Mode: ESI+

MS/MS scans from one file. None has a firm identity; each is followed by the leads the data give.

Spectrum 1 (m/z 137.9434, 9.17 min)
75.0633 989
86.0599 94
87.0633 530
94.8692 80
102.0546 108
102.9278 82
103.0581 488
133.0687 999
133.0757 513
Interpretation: Formula: undetermined. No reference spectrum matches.

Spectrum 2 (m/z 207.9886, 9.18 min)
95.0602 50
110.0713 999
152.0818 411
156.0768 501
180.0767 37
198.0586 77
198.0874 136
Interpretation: Formula: undetermined. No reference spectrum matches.

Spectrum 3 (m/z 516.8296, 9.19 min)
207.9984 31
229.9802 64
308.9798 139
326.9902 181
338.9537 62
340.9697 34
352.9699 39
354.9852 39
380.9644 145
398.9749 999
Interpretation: Likely inorganic or metal-containing ion.

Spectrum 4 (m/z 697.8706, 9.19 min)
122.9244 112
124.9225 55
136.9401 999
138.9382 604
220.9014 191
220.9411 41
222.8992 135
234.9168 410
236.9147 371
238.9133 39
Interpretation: Likely inorganic or metal-containing ion.

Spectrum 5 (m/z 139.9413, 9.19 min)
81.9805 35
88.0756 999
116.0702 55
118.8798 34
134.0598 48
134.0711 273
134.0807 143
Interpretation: Formula: undetermined. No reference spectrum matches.

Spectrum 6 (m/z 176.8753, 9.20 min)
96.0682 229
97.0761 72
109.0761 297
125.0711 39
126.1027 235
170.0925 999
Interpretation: Formula: undetermined. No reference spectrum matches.

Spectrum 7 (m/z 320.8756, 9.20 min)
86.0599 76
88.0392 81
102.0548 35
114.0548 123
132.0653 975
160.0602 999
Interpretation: Fragments with one fitting formula: 114.0548 C5H8NO2+, 88.0392 C3H6NO2+, 86.0599 C4H8NO+. Formula: undetermined. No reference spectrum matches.

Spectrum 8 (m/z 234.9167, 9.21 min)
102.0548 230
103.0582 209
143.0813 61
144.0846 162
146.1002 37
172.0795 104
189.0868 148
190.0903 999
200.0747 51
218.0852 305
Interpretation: Formula: undetermined. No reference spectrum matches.
